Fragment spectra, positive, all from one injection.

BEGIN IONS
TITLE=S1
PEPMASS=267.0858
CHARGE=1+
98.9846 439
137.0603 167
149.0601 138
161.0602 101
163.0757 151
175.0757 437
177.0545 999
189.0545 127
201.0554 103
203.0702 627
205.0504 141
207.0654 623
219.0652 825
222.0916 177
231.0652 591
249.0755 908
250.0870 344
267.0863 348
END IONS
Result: C13H15O6+; most likely C13H14O6 as [M+H]+. No structure assigned. RT = 41 s.
Peak assignments: 267.0863 precursor; 249.0755 C13H13O5+ (H2O lost); 231.0652 C13H11O4+ (2 H2O lost); 219.0652 C12H11O4+ (CH4O2 lost); 207.0654 C11H11O4+ (C2H4O2 lost); 205.0504 C11H9O4+ (C2H6O2 lost); 203.0702 C12H11O3+ (CH2O2 + H2O lost); 201.0554 C12H9O3+ (CH6O3 lost); 189.0545 C11H9O3+ (C2H6O3 lost); 177.0545 C10H9O3+ (C3H6O3 lost); 175.0757 C11H11O2+ (C2H4O4 lost); 163.0757 C10H11O2+; 161.0602 C10H9O2+; 149.0601 C9H9O2+; 137.0603 C8H9O2+

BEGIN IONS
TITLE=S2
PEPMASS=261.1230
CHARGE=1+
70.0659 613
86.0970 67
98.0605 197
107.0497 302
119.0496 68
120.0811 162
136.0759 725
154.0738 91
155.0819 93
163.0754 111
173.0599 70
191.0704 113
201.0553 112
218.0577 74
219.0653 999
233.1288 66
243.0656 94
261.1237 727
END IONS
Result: Ion formula C14H17N2O3+; adduct and structure open. Class: Carboxylic acids and derivatives. RT = 49 s.
Peak assignments: 261.1237 precursor; 233.1288 C13H17N2O2+ (CO lost); 201.0553 C12H9O3+ (C2H8N2 lost); 191.0704 C11H11O3+ (C3H6N2 lost); 173.0599 C11H9O2+ (C3H8N2O lost); 163.0754 C10H11O2+ (C4H6N2O lost); 155.0819 C7H11N2O2+; 136.0759 C8H10NO+; 120.0811 C8H10N+; 119.0496 C8H7O+; 107.0497 C7H7O+; 98.0605 C5H8NO+; 86.0970 C5H12N+; 70.0659 C4H8N+

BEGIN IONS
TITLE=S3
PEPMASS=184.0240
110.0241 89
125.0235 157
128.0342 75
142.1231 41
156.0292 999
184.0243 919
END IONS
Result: C7H6NO5+; most likely C7H5NO5 as [M+H]+. No structure assigned. RT = 50 s.
Peak assignments: 184.0243 precursor; 156.0292 C6H6NO4+ (CO lost); 128.0342 C5H6NO3+ (C2O2 lost); 125.0235 C6H5O3+ (CHNO2 lost); 110.0241 C5H4NO2+ (C2H2O3 lost)
Ranked candidates for C7H5NO5 [M+H]+: Chelidamic acid, O=C(O)c1cc(=O)cc(C(=O)O)[nH]1 0.12; 6-formyloxy-4-oxo-1H-pyridine-2-carboxylic acid, O=COc1cc(=O)cc(C(=O)O)[nH]1 0.04; Enaminomycin A, NC1=C(C(=O)O)C(=O)C2OC2C1=O 0.04; something else 0.80

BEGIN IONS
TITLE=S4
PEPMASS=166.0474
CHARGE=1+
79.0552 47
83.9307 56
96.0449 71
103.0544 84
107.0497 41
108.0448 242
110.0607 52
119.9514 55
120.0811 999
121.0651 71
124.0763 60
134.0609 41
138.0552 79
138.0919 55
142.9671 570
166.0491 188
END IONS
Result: Tentative composition C8H8NO3+. Some main peaks are unassigned, so the spectrum may be mixed. RT = 51 s

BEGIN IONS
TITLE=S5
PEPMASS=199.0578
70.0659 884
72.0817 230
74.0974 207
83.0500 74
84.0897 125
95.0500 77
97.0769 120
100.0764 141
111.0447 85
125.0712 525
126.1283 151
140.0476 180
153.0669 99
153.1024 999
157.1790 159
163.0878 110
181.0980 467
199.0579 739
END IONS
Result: By mass alone: 125.0712 C6H9N2O+. RT = 55 s

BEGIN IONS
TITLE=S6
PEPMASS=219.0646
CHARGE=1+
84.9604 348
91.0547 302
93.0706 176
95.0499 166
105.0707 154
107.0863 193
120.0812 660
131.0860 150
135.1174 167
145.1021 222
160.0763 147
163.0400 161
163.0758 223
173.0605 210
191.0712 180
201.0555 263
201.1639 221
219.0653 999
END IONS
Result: Losses from the precursor: H2O to 201.0555, CO to 191.0712, CH2O2 to 173.0605. By mass alone: 131.0860 C10H11+, 107.0863 C8H11+, 105.0707 C8H9+, 95.0499 C6H7O+, 93.0706 C7H9+, 91.0547 C7H7+. RT = 63 s

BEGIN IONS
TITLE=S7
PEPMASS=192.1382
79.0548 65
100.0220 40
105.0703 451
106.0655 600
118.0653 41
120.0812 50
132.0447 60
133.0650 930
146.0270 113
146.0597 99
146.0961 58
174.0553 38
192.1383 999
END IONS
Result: C12H18NO+; most likely C12H17NO as [M+H]+. No structure assigned. RT = 77 s.
Peak assignments: 192.1383 precursor; 146.0961 C10H12N+ (C2H6O lost); 133.0650 C9H9O+ (C3H9N lost); 120.0812 C8H10N+ (C4H8O lost); 118.0653 C8H8N+ (C4H10O lost); 106.0655 C7H8N+ (C5H10O lost); 105.0703 C8H9+ (C4H9NO lost); 79.0548 C6H7+

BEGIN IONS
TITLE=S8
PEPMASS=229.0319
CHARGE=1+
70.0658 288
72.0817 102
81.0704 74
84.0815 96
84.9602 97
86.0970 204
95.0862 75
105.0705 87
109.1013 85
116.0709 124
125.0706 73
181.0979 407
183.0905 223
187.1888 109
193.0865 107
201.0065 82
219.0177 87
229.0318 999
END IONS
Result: Unassigned. RT = 78 s

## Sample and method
MS platform: Q Exactive
Run type: blank
Data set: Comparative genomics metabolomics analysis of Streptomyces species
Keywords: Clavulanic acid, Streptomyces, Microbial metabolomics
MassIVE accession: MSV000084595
